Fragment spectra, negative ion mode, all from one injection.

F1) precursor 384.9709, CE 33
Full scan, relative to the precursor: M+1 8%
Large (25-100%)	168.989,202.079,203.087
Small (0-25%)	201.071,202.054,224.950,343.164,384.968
Tentative formulas, best first: C16H11Cl2O5S- (66% of fragment height). tR 7.4 min.

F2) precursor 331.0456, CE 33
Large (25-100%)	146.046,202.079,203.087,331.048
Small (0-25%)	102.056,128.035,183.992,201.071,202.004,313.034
Small ions: 146.046 C5H8NO4-, 128.035 C5H6NO3-, 102.056 C4H8NO2-. The spectrum may be mixed. tR 7.4 min.

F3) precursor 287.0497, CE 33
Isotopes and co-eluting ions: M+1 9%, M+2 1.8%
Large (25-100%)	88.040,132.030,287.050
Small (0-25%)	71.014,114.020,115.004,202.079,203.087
Small ions: 115.004 C4H3O4-, 88.040 C3H6NO2-. tR 7.5 min.

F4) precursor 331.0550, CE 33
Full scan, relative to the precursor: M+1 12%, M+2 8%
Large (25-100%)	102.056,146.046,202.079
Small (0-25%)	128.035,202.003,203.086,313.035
Small ions: 146.046 C5H8NO4-, 128.035 C5H6NO3-, 102.056 C4H8NO2-. tR 7.3 min.

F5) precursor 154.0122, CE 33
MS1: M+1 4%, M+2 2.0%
Large (25-100%)	71.014 [C3H3O2- (loss of CH2NNaO2)],154.012 [precursor]
Small (0-25%)	58.596,136.002 [C4H3NNaO3- (loss of H2O)]
[M+Na-2H]- of C4H7NO4, probably Aspartic acid, NC(CC(=O)O)C(=O)O. This ion alone may not settle the call. tR 7.5 min.

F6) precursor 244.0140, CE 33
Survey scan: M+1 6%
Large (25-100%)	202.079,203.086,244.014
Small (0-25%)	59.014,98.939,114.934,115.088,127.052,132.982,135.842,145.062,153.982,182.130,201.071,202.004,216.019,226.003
Small ions: 127.052 C5H7N2O2-, 59.014 C2H3O2-. tR 7.4 min.

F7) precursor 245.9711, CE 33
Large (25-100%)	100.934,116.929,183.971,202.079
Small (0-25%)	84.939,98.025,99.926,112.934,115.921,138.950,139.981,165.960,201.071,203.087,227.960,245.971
Likely inorganic or metal-containing ion. tR 7.3 min.

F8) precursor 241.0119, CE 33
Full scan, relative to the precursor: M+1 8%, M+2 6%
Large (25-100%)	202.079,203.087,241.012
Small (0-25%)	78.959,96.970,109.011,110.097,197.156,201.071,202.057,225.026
Likely formula C6H11O8P ([M-H]-, ion C6H10O8P-). Much of the strong signal is not assigned to this ion. tR 7.4 min.

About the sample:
Instrument: Thermo Orbitrap Exploris 120
Preparation in this study: 25 mg colon homogenized in cold 80% methanol, dried, reconstituted; HILIC (BEH Amide) LC on Orbitrap Exploris 120, negative ESI, m/z 70-1050; pooled QC injected every 10 runs.
Run type: pooled QC
This injection: chromatography: HILIC; ACQUITY UPLC BEH Amide (150 x 2.1 mm, 1.7 μm); material: Colon
Project: The colon tissues from TIGARf/f mice,DSS-induced TIGARf/f mice,TIGARf/fVil1-Cre mice and DSS-induced TIGARf/fVil1-Cre mice
